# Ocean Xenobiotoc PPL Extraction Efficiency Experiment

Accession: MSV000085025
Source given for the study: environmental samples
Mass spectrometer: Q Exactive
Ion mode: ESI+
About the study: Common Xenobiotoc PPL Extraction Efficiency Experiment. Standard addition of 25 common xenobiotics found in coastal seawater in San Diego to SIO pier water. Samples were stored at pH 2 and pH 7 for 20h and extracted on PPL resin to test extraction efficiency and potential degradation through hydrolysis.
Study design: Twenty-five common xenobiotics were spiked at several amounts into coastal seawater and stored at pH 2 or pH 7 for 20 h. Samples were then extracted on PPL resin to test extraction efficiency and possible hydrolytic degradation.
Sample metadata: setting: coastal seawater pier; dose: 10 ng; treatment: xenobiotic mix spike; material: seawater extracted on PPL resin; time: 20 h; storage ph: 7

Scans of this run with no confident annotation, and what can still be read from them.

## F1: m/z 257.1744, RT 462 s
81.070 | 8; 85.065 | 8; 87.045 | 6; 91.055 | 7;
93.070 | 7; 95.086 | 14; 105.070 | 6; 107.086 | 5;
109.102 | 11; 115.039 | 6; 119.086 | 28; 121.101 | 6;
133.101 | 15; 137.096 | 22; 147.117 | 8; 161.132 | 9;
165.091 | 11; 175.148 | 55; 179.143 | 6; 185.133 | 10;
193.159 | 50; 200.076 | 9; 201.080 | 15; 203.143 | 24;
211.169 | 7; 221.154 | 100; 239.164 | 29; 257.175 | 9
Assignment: Tentatively the lipid FA 14:2;O2 (C14H24O4, [M+H]+).
Annotated peaks: 257.175 = C14H25O4+ precursor; 239.164 = C14H23O3+ (loss of H2O); 221.154 = C14H21O2+ (loss of 2 H2O); 211.169 = C13H23O2+ (loss of CH2O2); 203.143 = C14H19O+ (loss of 3 H2O); 193.159 = C13H21O+ (loss of CH2O2 + H2O); 185.133 = C14H17+ (loss of H8O4); 179.143 = C12H19O+ (loss of C2H6O3); 175.148 = C13H19+ (loss of CH6O4); 161.132 = C12H17+ (loss of C2H8O4); 147.117 = C11H15+ (loss of C3H10O4); 137.096 = C9H13O+ (loss of C5H12O3); 119.086 = C9H11+ (loss of C5H14O4); 115.039 = C5H7O3+ (loss of C9H18O); 109.102 = C8H13+ (loss of C6H12O4); 107.086 = C8H11+ (loss of C6H14O4); 105.070 = C8H9+ (loss of C6H16O4); 95.086 = C7H11+ (loss of C7H14O4); 93.070 = C7H9+ (loss of C7H16O4); 91.055 = C7H7+ (loss of C7H18O4); 87.045 = C4H7O2+ (loss of C10H18O2); 85.065 = C5H9O+ (loss of C9H16O3); 81.070 = C6H9+ (loss of C8H16O4)

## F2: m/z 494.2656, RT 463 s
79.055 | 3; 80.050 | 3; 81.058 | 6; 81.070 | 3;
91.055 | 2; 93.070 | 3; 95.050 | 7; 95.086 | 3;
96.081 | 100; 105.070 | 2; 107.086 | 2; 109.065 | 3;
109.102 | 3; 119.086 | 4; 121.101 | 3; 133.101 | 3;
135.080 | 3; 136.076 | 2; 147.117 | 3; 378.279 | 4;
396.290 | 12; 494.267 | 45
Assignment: Neutral losses: H3PO4 to 396.290. Formula candidates: C26H41NO6P+ (96% of fragment height). If right, neutral C26H40NO6P, [M+H]+. Under C26H41NO6P+: fragments: 396.290 C26H38NO2+, 96.081 C6H10N+, 95.050 C6H7O+.

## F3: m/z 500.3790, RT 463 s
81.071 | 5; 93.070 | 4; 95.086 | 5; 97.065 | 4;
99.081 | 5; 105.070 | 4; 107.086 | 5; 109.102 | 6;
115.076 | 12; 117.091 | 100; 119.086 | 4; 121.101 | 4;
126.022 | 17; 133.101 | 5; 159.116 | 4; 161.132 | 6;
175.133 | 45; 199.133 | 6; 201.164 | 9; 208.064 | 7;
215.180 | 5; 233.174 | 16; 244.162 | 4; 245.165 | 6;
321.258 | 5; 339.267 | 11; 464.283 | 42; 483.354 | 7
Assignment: Likely PPG (8), CC(O)COC(C)COC(C)COC(C)COC(C)COC(C)COC(C)COC(C)CO or a close isomer (C24H50O9, [M+NH4]+).
Ranked candidates for C24H50O9 [M+NH4]+: PPG (8), CC(O)COC(C)COC(C)COC(C)COC(C)COC(C)COC(C)COC(C)CO 0.21; none of these 0.79
Annotated peaks: 483.354 = C24H51O9+ (loss of NH3); 233.174 = C12H25O4+; 215.180 = C16H23+; 201.164 = C15H21+; 199.133 = C11H19O3+; 175.133 = C9H19O3+; 161.132 = C12H17+; 159.116 = C12H15+; 119.086 = C9H11+; 117.091 = C6H13O2+; 115.076 = C6H11O2+; 109.102 = C8H13+; 107.086 = C8H11+; 105.070 = C8H9+; 99.081 = C6H11O+; 97.065 = C6H9O+; 95.086 = C7H11+; 93.070 = C7H9+; 81.071 = C6H9+

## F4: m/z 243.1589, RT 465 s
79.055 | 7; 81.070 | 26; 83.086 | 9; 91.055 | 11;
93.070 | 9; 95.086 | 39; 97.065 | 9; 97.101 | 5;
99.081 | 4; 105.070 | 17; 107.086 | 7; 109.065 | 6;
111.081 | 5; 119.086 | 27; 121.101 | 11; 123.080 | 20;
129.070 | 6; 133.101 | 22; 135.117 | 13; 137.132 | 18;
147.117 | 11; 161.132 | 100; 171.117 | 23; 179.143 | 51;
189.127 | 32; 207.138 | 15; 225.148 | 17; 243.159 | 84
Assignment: Likely formula C13H22O4 ([M+H]+, ion C13H23O4+).
Annotated peaks: 243.159 = C13H23O4+ precursor; 225.148 = C13H21O3+ (loss of H2O); 207.138 = C13H19O2+ (loss of 2 H2O); 189.127 = C13H17O+ (loss of 3 H2O); 179.143 = C12H19O+ (loss of CH2O2 + H2O); 171.117 = C13H15+ (loss of H8O4); 161.132 = C12H17+ (loss of CH6O4); 147.117 = C11H15+ (loss of C2H8O4); 137.132 = C10H17+ (loss of C3H6O4); 135.117 = C10H15+ (loss of C3H8O4); 129.070 = C10H9+ (loss of C3H14O4); 123.080 = C8H11O+ (loss of C5H12O3); 119.086 = C9H11+ (loss of C4H12O4); 111.081 = C7H11O+ (loss of C6H12O3); 109.065 = C7H9O+ (loss of C6H14O3); 107.086 = C8H11+ (loss of C5H12O4); 105.070 = C8H9+ (loss of C5H14O4); 97.101 = C7H13+ (loss of C6H10O4); 97.065 = C6H9O+ (loss of C7H14O3); 95.086 = C7H11+ (loss of C6H12O4); 93.070 = C7H9+ (loss of C6H14O4); 91.055 = C7H7+ (loss of C6H16O4); 83.086 = C6H11+ (loss of C7H12O4); 81.070 = C6H9+ (loss of C7H14O4); 79.055 = C6H7+ (loss of C7H16O4)

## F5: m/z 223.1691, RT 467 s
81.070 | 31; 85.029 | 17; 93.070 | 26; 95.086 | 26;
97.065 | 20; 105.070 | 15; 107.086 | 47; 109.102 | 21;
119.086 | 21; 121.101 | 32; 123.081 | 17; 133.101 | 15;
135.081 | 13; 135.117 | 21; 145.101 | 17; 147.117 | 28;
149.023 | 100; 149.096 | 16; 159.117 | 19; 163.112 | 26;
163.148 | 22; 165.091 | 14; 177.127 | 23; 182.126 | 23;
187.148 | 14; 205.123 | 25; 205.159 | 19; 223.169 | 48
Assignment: Ion formula C14H23O2+; adduct and structure open.
Annotated peaks: 223.169 = C14H23O2+ precursor; 205.159 = C14H21O+ (loss of H2O); 187.148 = C14H19+ (loss of 2 H2O); 177.127 = C12H17O+ (loss of C2H6O); 165.091 = C10H13O2+ (loss of C4H10); 163.148 = C12H19+ (loss of C2H4O2); 163.112 = C11H15O+ (loss of C3H8O); 159.117 = C12H15+ (loss of C2H8O2); 149.096 = C10H13O+ (loss of C4H10O); 147.117 = C11H15+ (loss of C3H8O2); 145.101 = C11H13+ (loss of C3H10O2); 135.117 = C10H15+ (loss of C4H8O2); 135.081 = C9H11O+ (loss of C5H12O); 123.081 = C8H11O+ (loss of C6H12O); 119.086 = C9H11+ (loss of C5H12O2); 109.102 = C8H13+ (loss of C6H10O2); 107.086 = C8H11+ (loss of C6H12O2); 105.070 = C8H9+ (loss of C6H14O2); 97.065 = C6H9O+ (loss of C8H14O); 95.086 = C7H11+ (loss of C7H12O2); 93.070 = C7H9+ (loss of C7H14O2); 85.029 = C4H5O2+ (loss of C10H18); 81.070 = C6H9+ (loss of C8H14O2)

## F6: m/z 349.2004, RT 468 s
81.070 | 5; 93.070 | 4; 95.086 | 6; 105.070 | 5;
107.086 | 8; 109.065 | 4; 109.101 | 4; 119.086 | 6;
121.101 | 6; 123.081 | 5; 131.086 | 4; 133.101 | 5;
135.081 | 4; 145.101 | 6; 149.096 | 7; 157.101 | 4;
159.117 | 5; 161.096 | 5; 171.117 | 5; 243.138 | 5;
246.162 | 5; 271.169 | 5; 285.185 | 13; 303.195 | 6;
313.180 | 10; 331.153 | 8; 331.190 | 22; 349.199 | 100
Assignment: Neutral losses: H2O to 331.190, 2 H2O to 313.180, CH2O2 to 303.195, CH2O2 + H2O to 285.185. Fragments with one fitting formula: 171.117 C13H15+, 161.096 C11H13O+, 157.101 C12H13+, 149.096 C10H13O+, 145.101 C11H13+, 135.081 C9H11O+, 131.086 C10H11+, 123.081 C8H11O+, 119.086 C9H11+, 109.101 C8H13+, 109.065 C7H9O+, 107.086 C8H11+, 105.070 C8H9+, 95.086 C7H11+, 93.070 C7H9+, 81.070 C6H9+.

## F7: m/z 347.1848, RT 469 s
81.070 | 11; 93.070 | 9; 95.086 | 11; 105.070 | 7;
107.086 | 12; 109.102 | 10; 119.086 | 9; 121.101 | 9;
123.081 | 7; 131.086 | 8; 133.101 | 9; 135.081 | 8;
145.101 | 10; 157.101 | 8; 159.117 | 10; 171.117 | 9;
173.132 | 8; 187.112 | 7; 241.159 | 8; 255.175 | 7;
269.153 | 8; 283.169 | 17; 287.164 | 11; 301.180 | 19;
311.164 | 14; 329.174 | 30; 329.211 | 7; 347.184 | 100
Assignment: Neutral losses: H2O to 329.174, 2 H2O to 311.164, CH2O2 to 301.180, CH2O2 + H2O to 283.169. Fragments with one fitting formula: 173.132 C13H17+, 171.117 C13H15+, 159.117 C12H15+, 157.101 C12H13+, 145.101 C11H13+, 135.081 C9H11O+, 131.086 C10H11+, 123.081 C8H11O+, 119.086 C9H11+, 109.102 C8H13+, 107.086 C8H11+, 105.070 C8H9+, 95.086 C7H11+, 93.070 C7H9+, 81.070 C6H9+.

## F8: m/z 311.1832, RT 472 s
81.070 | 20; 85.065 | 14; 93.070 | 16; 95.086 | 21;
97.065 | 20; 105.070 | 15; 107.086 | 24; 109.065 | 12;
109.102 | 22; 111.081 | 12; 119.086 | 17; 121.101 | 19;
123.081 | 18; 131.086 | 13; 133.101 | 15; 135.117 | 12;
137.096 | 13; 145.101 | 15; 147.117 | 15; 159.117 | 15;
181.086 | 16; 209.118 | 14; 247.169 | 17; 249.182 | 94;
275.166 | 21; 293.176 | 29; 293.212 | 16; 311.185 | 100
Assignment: Ion formula probably C15H28NaO5+. Another ion of the same compound would help confirm this.
Annotated peaks: 311.185 = C15H28NaO5+ precursor; 249.182 = C14H26NaO2+ (loss of CH2O3); 209.118 = C12H17O3+ (loss of C3H11NaO2); 159.117 = C12H15+ (loss of C3H13NaO5); 147.117 = C11H15+ (loss of C4H13NaO5); 145.101 = C11H13+ (loss of C4H15NaO5); 137.096 = C9H13O+ (loss of C6H15NaO4); 135.117 = C10H15+ (loss of C5H13NaO5); 131.086 = C10H11+ (loss of C5H17NaO5); 123.081 = C8H11O+ (loss of C7H17NaO4); 119.086 = C9H11+ (loss of C6H17NaO5); 111.081 = C7H11O+; 109.102 = C8H13+; 109.065 = C7H9O+; 107.086 = C8H11+; 105.070 = C8H9+; 97.065 = C6H9O+; 95.086 = C7H11+; 93.070 = C7H9+; 85.065 = C5H9O+; 81.070 = C6H9+

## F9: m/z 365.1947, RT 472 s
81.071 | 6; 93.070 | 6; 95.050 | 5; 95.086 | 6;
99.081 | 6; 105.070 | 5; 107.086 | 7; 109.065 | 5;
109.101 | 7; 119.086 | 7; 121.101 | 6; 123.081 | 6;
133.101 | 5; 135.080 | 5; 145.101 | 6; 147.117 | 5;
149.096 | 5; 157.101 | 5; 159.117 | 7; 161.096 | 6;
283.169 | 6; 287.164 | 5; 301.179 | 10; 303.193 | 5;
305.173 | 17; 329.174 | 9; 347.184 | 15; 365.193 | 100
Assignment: Neutral losses: H2O to 347.184, 2 H2O to 329.174, CH2O2 + H2O to 301.179. Fragments with one fitting formula: 161.096 C11H13O+, 159.117 C12H15+, 157.101 C12H13+, 149.096 C10H13O+, 147.117 C11H15+, 145.101 C11H13+, 135.080 C9H11O+, 123.081 C8H11O+, 119.086 C9H11+, 109.101 C8H13+, 109.065 C7H9O+, 107.086 C8H11+, 105.070 C8H9+, 99.081 C6H11O+, 95.086 C7H11+, 95.050 C6H7O+, 93.070 C7H9+.

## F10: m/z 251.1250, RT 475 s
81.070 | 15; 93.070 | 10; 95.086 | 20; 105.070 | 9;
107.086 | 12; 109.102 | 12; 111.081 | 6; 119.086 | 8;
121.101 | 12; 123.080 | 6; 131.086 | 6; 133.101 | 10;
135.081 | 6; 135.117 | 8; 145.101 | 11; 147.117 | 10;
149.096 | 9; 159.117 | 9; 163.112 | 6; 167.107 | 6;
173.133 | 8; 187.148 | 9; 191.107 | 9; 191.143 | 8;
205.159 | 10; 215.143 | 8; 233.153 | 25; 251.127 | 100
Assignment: Likely formula C12H20O4 ([M+Na]+, ion C12H20NaO4+).
Annotated peaks: 251.127 = C12H20NaO4+ precursor; 191.107 = C12H15O2+ (loss of H5NaO2); 167.107 = C10H15O2+ (loss of C2H5NaO2); 163.112 = C11H15O+ (loss of CH5NaO3); 159.117 = C12H15+ (loss of H5NaO4); 149.096 = C10H13O+ (loss of C2H7NaO3); 147.117 = C11H15+ (loss of CH5NaO4); 145.101 = C11H13+ (loss of CH7NaO4); 135.117 = C10H15+ (loss of C2H5NaO4); 135.081 = C9H11O+ (loss of C3H9NaO3); 131.086 = C10H11+ (loss of C2H9NaO4); 123.080 = C8H11O+ (loss of C4H9NaO3); 119.086 = C9H11+ (loss of C3H9NaO4); 111.081 = C7H11O+ (loss of C5H9NaO3); 109.102 = C8H13+ (loss of C4H7NaO4); 107.086 = C8H11+ (loss of C4H9NaO4); 105.070 = C8H9+ (loss of C4H11NaO4); 95.086 = C7H11+ (loss of C5H9NaO4); 93.070 = C7H9+ (loss of C5H11NaO4); 81.070 = C6H9+ (loss of C6H11NaO4)

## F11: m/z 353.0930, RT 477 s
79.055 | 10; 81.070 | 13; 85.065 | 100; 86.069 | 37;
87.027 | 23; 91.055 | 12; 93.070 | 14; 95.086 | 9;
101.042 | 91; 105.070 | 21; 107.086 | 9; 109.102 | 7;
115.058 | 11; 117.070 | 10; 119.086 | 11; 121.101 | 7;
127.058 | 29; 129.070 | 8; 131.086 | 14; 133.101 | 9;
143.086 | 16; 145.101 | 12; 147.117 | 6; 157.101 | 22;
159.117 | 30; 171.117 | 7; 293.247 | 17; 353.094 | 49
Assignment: Fragments with one fitting formula: 171.117 C13H15+, 157.101 C12H13+, 147.117 C11H15+, 145.101 C11H13+, 143.086 C11H11+, 131.086 C10H11+, 129.070 C10H9+, 119.086 C9H11+, 117.070 C9H9+, 109.102 C8H13+, 107.086 C8H11+, 105.070 C8H9+, 95.086 C7H11+, 93.070 C7H9+, 91.055 C7H7+, 85.065 C5H9O+, 81.070 C6H9+, 79.055 C6H7+.

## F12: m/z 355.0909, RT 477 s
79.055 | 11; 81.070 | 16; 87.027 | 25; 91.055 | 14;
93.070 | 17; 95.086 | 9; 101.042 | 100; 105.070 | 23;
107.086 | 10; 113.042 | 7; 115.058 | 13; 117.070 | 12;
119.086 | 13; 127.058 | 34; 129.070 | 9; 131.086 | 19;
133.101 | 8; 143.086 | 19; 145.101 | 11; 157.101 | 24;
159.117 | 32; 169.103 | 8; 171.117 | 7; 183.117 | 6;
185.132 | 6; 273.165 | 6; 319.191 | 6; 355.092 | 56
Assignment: Fragments with one fitting formula: 157.101 C12H13+, 145.101 C11H13+, 143.086 C11H11+, 131.086 C10H11+, 129.070 C10H9+, 119.086 C9H11+, 117.070 C9H9+, 107.086 C8H11+, 105.070 C8H9+, 95.086 C7H11+, 93.070 C7H9+, 91.055 C7H7+, 81.070 C6H9+, 79.055 C6H7+. Formula candidates: C19H16FN2O2S+ (100% of fragment height); C16H17F2N2O3S+ (100% of fragment height); C21H20ClOS+ (100% of fragment height).

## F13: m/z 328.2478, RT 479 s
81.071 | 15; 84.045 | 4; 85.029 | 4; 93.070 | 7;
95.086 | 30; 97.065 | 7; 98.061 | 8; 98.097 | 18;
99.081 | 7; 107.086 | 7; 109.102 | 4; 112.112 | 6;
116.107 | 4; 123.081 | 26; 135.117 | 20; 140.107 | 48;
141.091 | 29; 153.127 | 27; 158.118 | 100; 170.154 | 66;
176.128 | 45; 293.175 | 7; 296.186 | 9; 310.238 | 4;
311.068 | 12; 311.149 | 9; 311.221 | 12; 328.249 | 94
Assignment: Tentatively CC(C)CC1NC(=O)CCCCCCCC(C)OC(=O)CC1O or a related isomer (C18H33NO4, [M+H]+).
Annotated peaks: 328.249 = C18H34NO4+ precursor; 310.238 = C18H32NO3+ (loss of H2O); 176.128 = C8H18NO3+ (loss of C10H16O); 170.154 = C10H20NO+ (loss of C8H14O3); 158.118 = C8H16NO2+ (loss of C10H18O2); 153.127 = C10H17O+ (loss of C8H17NO3); 141.091 = C8H13O2+ (loss of C10H21NO2); 140.107 = C8H14NO+ (loss of C10H20O3); 135.117 = C10H15+ (loss of C8H19NO4); 123.081 = C8H11O+; 116.107 = C6H14NO+; 112.112 = C7H14N+; 109.102 = C8H13+; 107.086 = C8H11+; 99.081 = C6H11O+; 98.097 = C6H12N+; 98.061 = C5H8NO+; 97.065 = C6H9O+; 95.086 = C7H11+; 93.070 = C7H9+; 85.029 = C4H5O2+; 84.045 = C4H6NO+; 81.071 = C6H9+

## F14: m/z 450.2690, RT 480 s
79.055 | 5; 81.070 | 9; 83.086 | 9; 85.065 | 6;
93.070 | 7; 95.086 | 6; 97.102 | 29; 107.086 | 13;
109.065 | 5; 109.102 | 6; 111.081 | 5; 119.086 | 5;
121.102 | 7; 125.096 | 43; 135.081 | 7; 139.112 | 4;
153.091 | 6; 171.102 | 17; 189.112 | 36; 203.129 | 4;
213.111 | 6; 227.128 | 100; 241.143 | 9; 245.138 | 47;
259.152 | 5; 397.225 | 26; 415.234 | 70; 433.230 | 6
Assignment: Ion formula probably C21H40NO9+.
Annotated peaks: 415.234 = C21H35O8+ (loss of H2O + NH3); 245.138 = C12H21O5+; 227.128 = C12H19O4+; 203.129 = C10H19O4+; 189.112 = C9H17O4+; 171.102 = C9H15O3+; 153.091 = C9H13O2+; 139.112 = C9H15O+; 135.081 = C9H11O+; 125.096 = C8H13O+; 119.086 = C9H11+; 111.081 = C7H11O+; 109.102 = C8H13+; 109.065 = C7H9O+; 107.086 = C8H11+; 97.102 = C7H13+; 95.086 = C7H11+; 93.070 = C7H9+; 85.065 = C5H9O+; 83.086 = C6H11+; 81.070 = C6H9+; 79.055 = C6H7+

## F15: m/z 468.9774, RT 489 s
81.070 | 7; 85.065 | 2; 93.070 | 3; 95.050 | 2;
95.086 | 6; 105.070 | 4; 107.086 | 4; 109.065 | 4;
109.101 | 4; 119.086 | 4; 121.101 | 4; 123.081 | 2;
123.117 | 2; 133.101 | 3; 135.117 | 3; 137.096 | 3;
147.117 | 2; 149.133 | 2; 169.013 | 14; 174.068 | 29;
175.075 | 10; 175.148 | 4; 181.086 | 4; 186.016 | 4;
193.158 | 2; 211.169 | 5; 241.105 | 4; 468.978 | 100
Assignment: Fragments with one fitting formula: 149.133 C11H17+, 135.117 C10H15+, 123.117 C9H15+, 123.081 C8H11O+, 119.086 C9H11+, 109.101 C8H13+, 109.065 C7H9O+, 107.086 C8H11+, 105.070 C8H9+, 95.086 C7H11+, 95.050 C6H7O+, 93.070 C7H9+, 85.065 C5H9O+, 81.070 C6H9+.

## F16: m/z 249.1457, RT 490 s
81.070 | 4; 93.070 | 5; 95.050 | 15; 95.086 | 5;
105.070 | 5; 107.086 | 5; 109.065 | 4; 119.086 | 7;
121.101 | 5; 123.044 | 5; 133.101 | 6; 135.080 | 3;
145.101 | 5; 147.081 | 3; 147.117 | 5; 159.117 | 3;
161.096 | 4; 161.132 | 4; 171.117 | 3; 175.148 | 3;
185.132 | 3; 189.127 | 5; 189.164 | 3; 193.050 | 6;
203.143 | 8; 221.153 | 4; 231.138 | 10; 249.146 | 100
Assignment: Likely formula C13H22O3 ([M+Na]+, ion C13H22NaO3+). Another ion of the same compound would help confirm this.
Annotated peaks: 249.146 = C13H22NaO3+ precursor; 189.127 = C13H17O+ (loss of H5NaO2); 175.148 = C13H19+ (loss of H3NaO3); 171.117 = C13H15+ (loss of H7NaO3); 161.132 = C12H17+ (loss of CH5NaO3); 161.096 = C11H13O+ (loss of C2H9NaO2); 159.117 = C12H15+ (loss of CH7NaO3); 147.117 = C11H15+ (loss of C2H7NaO3); 147.081 = C10H11O+ (loss of C3H11NaO2); 145.101 = C11H13+ (loss of C2H9NaO3); 135.080 = C9H11O+ (loss of C4H11NaO2); 123.044 = C7H7O2+ (loss of C6H15NaO); 119.086 = C9H11+ (loss of C4H11NaO3); 109.065 = C7H9O+ (loss of C6H13NaO2); 107.086 = C8H11+ (loss of C5H11NaO3); 105.070 = C8H9+ (loss of C5H13NaO3); 95.086 = C7H11+ (loss of C6H11NaO3); 95.050 = C6H7O+ (loss of C7H15NaO2); 93.070 = C7H9+ (loss of C6H13NaO3); 81.070 = C6H9+ (loss of C7H13NaO3)

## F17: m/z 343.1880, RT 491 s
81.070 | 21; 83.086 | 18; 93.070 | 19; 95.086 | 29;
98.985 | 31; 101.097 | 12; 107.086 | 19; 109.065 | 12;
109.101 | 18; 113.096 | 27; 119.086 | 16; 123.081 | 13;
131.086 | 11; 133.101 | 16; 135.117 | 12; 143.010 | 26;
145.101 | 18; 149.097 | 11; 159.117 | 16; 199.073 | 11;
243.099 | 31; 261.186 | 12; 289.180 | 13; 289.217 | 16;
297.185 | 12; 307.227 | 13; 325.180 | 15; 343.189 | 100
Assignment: Ion formula probably C14H32O7P+.
Annotated peaks: 343.189 = C14H32O7P+ precursor; 243.099 = C8H20O6P+ (loss of C6H12O); 199.073 = C6H16O5P+ (loss of C8H16O2); 159.117 = C12H15+ (loss of C2H17O7P); 149.097 = C10H13O+ (loss of C4H19O6P); 145.101 = C11H13+ (loss of C3H19O7P); 143.010 = C2H8O5P+; 135.117 = C10H15+; 131.086 = C10H11+; 123.081 = C8H11O+; 119.086 = C9H11+; 113.096 = C7H13O+; 109.101 = C8H13+; 109.065 = C7H9O+; 107.086 = C8H11+; 101.097 = C6H13O+; 98.985 = H4O4P+; 95.086 = C7H11+; 93.070 = C7H9+; 83.086 = C6H11+; 81.070 = C6H9+

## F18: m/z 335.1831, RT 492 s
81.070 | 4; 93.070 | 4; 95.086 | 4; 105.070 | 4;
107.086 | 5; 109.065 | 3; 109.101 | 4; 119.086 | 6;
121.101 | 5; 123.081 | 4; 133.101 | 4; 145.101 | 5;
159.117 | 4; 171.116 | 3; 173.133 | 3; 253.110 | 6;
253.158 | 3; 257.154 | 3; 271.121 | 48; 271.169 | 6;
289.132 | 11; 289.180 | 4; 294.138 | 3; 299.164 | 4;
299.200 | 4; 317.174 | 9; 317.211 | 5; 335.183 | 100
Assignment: Ion formula probably C17H28NaO5+. Another ion of the same compound would help confirm this.

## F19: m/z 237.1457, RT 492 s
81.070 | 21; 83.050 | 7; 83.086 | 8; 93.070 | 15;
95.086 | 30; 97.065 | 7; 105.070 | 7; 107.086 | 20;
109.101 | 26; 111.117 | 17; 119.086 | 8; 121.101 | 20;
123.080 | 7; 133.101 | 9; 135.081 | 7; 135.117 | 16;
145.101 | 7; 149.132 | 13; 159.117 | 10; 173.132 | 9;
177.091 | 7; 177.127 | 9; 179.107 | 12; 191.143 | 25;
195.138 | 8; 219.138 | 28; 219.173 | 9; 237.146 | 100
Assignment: Likely formula C12H22O3 ([M+Na]+, ion C12H22NaO3+). Another ion of the same compound would help confirm this.
Annotated peaks: 237.146 = C12H22NaO3+ precursor; 195.138 = C12H19O2+ (loss of H3NaO); 177.127 = C12H17O+ (loss of H5NaO2); 159.117 = C12H15+ (loss of H7NaO3); 149.132 = C11H17+ (loss of CH5NaO3); 145.101 = C11H13+ (loss of CH9NaO3); 135.117 = C10H15+ (loss of C2H7NaO3); 135.081 = C9H11O+ (loss of C3H11NaO2); 123.080 = C8H11O+ (loss of C4H11NaO2); 119.086 = C9H11+ (loss of C3H11NaO3); 111.117 = C8H15+ (loss of C4H7NaO3); 109.101 = C8H13+ (loss of C4H9NaO3); 107.086 = C8H11+ (loss of C4H11NaO3); 105.070 = C8H9+ (loss of C4H13NaO3); 97.065 = C6H9O+ (loss of C6H13NaO2); 95.086 = C7H11+ (loss of C5H11NaO3); 93.070 = C7H9+ (loss of C5H13NaO3); 83.086 = C6H11+ (loss of C6H11NaO3); 83.050 = C5H7O+ (loss of C7H15NaO2); 81.070 = C6H9+ (loss of C6H13NaO3)
